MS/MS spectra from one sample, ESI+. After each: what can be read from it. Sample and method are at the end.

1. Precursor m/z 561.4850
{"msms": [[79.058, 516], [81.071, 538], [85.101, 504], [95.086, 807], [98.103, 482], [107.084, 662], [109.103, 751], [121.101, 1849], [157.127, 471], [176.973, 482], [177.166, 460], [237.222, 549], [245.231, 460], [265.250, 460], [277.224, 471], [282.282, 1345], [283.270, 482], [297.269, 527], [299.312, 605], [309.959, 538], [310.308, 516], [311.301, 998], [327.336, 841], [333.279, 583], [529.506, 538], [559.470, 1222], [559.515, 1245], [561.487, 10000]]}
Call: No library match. No confident formula. Fragments with one fitting formula: 121.101 C9H13+, 95.086 C7H11+, 85.101 C6H13+, 81.071 C6H9+. Elutes at 505 s.

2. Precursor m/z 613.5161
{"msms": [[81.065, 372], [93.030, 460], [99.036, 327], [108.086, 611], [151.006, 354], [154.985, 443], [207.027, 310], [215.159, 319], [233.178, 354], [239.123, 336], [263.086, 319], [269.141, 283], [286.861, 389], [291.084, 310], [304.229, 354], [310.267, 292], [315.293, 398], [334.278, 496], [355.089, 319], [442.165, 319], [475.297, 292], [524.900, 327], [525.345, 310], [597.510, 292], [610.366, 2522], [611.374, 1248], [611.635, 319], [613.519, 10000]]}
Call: Ion formula probably C38H70NaO4+. This ion alone may not settle the call. Elutes at 538 s.

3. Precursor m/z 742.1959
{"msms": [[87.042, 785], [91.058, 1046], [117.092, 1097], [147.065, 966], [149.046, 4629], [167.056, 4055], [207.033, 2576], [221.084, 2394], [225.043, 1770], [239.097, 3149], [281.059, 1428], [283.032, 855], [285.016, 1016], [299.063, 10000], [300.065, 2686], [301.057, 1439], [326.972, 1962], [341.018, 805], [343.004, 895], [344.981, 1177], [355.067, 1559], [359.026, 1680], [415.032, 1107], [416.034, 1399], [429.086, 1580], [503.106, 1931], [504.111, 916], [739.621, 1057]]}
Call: Likely siloxane background ion. Estimated probability 0.95. Elutes at 537 s.

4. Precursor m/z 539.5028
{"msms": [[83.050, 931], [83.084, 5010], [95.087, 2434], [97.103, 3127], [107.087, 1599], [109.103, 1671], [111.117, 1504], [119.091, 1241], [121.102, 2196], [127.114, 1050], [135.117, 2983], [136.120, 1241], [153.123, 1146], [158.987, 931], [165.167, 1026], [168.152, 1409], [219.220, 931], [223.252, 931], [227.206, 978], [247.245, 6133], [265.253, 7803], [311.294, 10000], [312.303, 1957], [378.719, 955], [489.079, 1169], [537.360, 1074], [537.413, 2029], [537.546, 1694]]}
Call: Ion formula probably C34H67O4+. A better scan would help confirm this. Estimated probability 0.74. Elutes at 490 s.
Peaks: m/z 311.294 C20H39O2+ | m/z 265.253 C18H33O+ | m/z 135.117 C10H15+ | m/z 121.102 C9H13+ | m/z 111.117 C8H15+ | m/z 107.087 C8H11+ | m/z 97.103 C7H13+ | m/z 83.050 C5H7O+

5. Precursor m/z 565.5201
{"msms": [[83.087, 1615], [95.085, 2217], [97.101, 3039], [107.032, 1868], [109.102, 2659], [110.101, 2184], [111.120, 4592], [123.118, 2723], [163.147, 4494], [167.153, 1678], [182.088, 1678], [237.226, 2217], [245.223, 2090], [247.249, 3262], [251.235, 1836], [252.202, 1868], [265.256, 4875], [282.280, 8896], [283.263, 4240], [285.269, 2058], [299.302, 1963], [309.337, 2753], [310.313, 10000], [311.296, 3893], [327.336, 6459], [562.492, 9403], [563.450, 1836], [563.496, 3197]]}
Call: Ion formula probably C36H69O4+. Some main peaks are unassigned, so the spectrum may be mixed. Elutes at 500 s.

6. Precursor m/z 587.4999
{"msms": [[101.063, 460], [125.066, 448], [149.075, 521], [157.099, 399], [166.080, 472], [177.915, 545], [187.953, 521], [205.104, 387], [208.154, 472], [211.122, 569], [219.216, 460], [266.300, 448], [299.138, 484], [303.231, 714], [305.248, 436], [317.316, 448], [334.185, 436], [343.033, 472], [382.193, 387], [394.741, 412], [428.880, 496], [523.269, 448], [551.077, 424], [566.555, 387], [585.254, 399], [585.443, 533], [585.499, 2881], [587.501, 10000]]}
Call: Ion formula probably C36H68NaO4+. This ion alone may not settle the call. Elutes at 520 s.

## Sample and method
Sample origin: Homo sapiens
Instrument: maXis
Clinical group: rotavirus vaccine non-responder
Material: stool
Recent antibiotic use: <1 week
Extract: ethanol extraction
Study: CMI - UVA Fecal Metabolomics 10.11.2018
